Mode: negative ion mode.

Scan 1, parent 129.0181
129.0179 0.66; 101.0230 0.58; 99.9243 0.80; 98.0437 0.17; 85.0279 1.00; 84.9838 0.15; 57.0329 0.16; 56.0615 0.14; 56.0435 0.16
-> Reads as inorganic or metal-containing ion. Confidence 0.80. The spectrum may be mixed. Observed at 1268 s. CE 21.5.

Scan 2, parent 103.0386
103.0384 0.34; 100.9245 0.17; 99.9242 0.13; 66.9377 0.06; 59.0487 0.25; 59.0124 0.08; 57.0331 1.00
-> Precursor loses CH2O2 to 57.0331. The spectrum may be mixed. Observed at 1269 s. CE 21.5.

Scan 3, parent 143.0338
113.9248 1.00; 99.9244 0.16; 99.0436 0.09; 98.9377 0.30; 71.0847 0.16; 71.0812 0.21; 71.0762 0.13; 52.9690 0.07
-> Reads as inorganic or metal-containing ion. Confidence 0.80. The spectrum may be mixed. Observed at 1269 s. CE 21.5.

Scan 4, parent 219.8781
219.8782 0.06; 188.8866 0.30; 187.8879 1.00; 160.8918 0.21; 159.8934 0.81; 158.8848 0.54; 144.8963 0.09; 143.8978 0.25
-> Reads as inorganic or metal-containing ion. Confidence 0.80. Observed at 1270 s. CE 21.5.

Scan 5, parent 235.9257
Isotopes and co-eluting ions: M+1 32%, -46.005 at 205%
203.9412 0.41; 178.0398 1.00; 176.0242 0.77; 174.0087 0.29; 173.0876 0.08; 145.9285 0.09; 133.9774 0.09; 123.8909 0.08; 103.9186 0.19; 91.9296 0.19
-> Reads as inorganic or metal-containing ion. A better scan would help confirm this. Confidence 0.78. Observed at 1270 s. CE 21.5.

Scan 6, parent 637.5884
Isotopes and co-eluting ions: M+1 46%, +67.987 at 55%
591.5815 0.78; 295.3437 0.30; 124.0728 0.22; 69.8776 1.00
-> Ion formula probably C39H77N2O4-. Much of the strong signal is not assigned to this ion. Observed at 1270 s. CE 21.5.

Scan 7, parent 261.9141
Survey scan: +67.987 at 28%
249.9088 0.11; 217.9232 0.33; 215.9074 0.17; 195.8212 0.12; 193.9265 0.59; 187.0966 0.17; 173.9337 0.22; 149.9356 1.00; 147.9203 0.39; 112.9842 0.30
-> Reads as inorganic or metal-containing ion. Confidence 0.80. Observed at 1270 s. CE 21.5.

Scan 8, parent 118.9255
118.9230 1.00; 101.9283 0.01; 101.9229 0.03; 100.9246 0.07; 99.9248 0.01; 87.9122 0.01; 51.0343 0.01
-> Reads as inorganic or metal-containing ion. Confidence 0.80. Observed at 1271 s. CE 21.5.

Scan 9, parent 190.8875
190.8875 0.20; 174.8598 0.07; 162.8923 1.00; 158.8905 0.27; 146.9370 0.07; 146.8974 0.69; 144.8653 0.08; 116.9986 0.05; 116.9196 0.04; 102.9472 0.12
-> Reads as inorganic or metal-containing ion. Confidence 0.80. Observed at 1271 s. CE 21.5.

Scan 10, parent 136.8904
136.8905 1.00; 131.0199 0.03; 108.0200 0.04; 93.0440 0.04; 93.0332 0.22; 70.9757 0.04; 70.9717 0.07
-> Reads as inorganic or metal-containing ion. A better scan would help confirm this. Confidence 0.78. The spectrum may be mixed. Observed at 1271 s. CE 21.5.

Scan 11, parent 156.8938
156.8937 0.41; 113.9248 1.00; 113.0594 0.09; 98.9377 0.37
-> Reads as inorganic or metal-containing ion. Confidence 0.80. The spectrum may be mixed. Observed at 1271 s. CE 21.5.

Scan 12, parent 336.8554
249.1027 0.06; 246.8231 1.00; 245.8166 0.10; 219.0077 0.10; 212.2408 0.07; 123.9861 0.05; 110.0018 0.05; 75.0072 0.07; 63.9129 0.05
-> Reads as inorganic or metal-containing ion. Confidence 0.80. Observed at 1272 s. CE 21.5.

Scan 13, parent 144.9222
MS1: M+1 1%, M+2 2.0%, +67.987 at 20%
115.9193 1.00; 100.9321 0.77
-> Reads as inorganic or metal-containing ion. Confidence 0.80. Observed at 1272 s. CE 21.5.

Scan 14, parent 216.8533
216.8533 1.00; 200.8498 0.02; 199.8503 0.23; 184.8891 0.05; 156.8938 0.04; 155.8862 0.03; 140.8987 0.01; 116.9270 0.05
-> Reads as inorganic or metal-containing ion. Confidence 0.80. Observed at 1273 s. CE 21.5.

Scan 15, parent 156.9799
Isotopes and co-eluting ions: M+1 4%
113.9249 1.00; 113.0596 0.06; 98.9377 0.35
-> Reads as inorganic or metal-containing ion. Confidence 0.80. Observed at 1273 s. CE 21.5.

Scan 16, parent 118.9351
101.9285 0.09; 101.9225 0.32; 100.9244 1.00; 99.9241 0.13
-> Reads as inorganic or metal-containing ion. Confidence 0.80. The spectrum may be mixed. Observed at 1273 s. CE 21.5.

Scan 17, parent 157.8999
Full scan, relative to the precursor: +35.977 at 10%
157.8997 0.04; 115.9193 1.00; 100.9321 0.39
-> Reads as inorganic or metal-containing ion. Confidence 0.80. Observed at 1273 s. CE 21.5.

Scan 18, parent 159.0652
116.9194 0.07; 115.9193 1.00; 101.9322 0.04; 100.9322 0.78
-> Reads as inorganic or metal-containing ion. Confidence 0.80. The spectrum may be mixed. Observed at 1273 s. CE 21.5.

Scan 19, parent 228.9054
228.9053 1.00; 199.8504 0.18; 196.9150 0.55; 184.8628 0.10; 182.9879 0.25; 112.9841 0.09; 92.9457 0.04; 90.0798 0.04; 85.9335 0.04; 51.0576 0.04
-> Reads as inorganic or metal-containing ion. Confidence 0.80. Observed at 1273 s. CE 21.5.

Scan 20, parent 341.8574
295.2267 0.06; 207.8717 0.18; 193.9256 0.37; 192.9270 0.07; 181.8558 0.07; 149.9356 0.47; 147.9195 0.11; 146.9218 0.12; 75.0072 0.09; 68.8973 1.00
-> Reads as inorganic or metal-containing ion. Confidence 0.65. Observed at 1273 s. CE 21.5.

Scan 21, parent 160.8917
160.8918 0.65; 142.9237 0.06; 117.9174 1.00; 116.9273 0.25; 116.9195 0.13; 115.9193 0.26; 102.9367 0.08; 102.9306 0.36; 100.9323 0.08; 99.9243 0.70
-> Reads as inorganic or metal-containing ion. Confidence 0.80. The spectrum may be mixed. Observed at 1274 s. CE 21.5.

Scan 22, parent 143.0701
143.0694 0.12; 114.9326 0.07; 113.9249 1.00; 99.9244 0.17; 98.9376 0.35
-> Reads as inorganic or metal-containing ion. Confidence 0.80. The spectrum may be mixed. Observed at 1275 s. CE 21.5.

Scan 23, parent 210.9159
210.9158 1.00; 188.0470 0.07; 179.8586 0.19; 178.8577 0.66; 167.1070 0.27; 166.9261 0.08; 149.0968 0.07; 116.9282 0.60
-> Reads as inorganic or metal-containing ion. Confidence 0.80. Observed at 1275 s. CE 21.5.

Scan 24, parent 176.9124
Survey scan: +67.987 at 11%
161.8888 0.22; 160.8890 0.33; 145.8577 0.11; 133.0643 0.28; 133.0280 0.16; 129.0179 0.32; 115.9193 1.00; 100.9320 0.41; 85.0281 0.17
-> Reads as inorganic or metal-containing ion. Confidence 0.80. Observed at 1275 s. CE 21.5.

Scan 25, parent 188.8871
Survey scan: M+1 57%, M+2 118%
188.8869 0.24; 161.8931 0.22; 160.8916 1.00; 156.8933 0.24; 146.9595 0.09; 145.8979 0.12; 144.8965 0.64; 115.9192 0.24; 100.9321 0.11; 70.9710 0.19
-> Reads as inorganic or metal-containing ion. Confidence 0.80. Observed at 1275 s. CE 21.5.

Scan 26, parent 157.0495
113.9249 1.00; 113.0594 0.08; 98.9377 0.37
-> Reads as inorganic or metal-containing ion. Confidence 0.80. The spectrum may be mixed. Observed at 1275 s. CE 21.5.

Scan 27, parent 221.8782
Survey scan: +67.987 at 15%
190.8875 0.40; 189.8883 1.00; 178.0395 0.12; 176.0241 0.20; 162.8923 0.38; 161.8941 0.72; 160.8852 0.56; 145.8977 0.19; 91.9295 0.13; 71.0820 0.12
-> Reads as inorganic or metal-containing ion. Confidence 0.80. Observed at 1275 s. CE 21.5.

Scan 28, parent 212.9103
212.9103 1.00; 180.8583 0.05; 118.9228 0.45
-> Reads as inorganic or metal-containing ion. Confidence 0.80. Observed at 1276 s. CE 21.5.

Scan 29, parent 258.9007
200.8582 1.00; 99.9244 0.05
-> Reads as inorganic or metal-containing ion. A better scan would help confirm this. Confidence 0.78. Observed at 1276 s. CE 21.5.

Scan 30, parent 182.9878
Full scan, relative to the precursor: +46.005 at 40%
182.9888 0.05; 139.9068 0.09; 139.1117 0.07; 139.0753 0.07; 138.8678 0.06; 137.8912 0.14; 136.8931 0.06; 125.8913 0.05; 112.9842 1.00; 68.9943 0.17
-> Reads as inorganic or metal-containing ion. Confidence 0.80. Observed at 1276 s. CE 21.5.

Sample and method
Organism or sample type: Solanum lycopersicum
Instrument: Thermo Q Exactive Plus Orbitrap
Sample metadata: strain: Moneymaker; material: roots; treatment: control (no waterlogging); method: C30 reversed phase, negative mode; extract: isopropanol/chloroform/methanol lipid extraction; chromatography: Reversed phase; Thermo Accucore C30 (150 x 2.1mm,2.6um)
Project: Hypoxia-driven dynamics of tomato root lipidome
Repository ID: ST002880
